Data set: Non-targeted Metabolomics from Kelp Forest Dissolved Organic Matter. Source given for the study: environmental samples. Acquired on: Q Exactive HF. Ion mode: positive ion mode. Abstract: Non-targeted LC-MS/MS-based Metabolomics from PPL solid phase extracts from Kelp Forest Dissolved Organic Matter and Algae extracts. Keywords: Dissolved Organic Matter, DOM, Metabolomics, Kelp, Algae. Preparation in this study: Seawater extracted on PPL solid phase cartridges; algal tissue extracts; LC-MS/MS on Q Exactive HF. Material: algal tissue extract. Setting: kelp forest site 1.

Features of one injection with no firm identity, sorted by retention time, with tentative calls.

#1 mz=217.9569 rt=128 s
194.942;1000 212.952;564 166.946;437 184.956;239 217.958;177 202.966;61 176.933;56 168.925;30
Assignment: Reads as inorganic or metal-containing ion.

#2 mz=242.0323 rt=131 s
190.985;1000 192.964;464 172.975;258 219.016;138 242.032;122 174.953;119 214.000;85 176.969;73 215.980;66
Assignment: Reads as inorganic or metal-containing ion.

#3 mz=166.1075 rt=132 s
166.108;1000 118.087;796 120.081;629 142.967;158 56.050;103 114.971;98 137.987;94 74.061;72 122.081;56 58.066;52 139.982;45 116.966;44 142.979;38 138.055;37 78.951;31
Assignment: The ion is C6H16NO4+.

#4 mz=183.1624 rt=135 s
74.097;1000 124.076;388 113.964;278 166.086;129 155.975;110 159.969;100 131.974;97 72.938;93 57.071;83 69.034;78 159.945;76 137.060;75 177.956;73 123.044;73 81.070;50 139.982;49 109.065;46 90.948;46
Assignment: By mass alone: 74.097 C4H12N+. Formula: undetermined. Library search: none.

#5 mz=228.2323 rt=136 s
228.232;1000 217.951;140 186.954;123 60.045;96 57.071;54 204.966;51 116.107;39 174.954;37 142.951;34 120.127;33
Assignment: Ion formula probably C14H30NO+. A better scan would help confirm this.

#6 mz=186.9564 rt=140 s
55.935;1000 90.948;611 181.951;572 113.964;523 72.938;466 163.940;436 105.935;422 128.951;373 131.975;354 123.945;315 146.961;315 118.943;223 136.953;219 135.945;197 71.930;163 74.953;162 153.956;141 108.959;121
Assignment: Reads as inorganic or metal-containing ion.

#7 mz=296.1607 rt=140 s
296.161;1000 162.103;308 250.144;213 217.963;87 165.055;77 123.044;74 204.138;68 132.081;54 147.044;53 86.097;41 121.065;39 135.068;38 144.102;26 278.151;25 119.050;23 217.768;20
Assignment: Ion formula probably C14H22N3O4+. A better scan would help confirm this.
Peak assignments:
  86.097: C5H12N+
  119.050: C8H7O+
  121.065: C8H9O+
  123.044: C7H7O2+
  132.081: C9H10N+
  135.068: C8H9NO+•
  144.102: C7H14NO2+
  147.044: C9H7O2+
  162.103: C9H12N3+
  165.055: C9H9O3+
  204.138: C13H18NO+ (CH4N2O3 lost)
  278.151: C14H20N3O3+ (H2O lost)
  296.161: C14H22N3O4+ (precursor)

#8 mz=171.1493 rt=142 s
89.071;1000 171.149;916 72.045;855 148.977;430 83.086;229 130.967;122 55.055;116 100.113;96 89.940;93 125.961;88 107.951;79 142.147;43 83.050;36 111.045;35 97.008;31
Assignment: Likely formula C9H18N2O ([M+H]+, ion C9H19N2O+).
Peak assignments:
  55.055: C4H7+
  72.045: C3H6NO+ (C6H13N lost)
  83.086: C6H11+ (C3H8N2O lost)
  89.071: C3H9N2O+ (C6H10 lost)
  100.113: C6H14N+ (C3H5NO lost)
  171.149: C9H19N2O+ (precursor)
Ranked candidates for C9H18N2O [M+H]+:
  3-Cyclohexyl-1,1-dimethylurea, CN(C)C(=O)NC1CCCCC1 0.38
  none of these 0.62
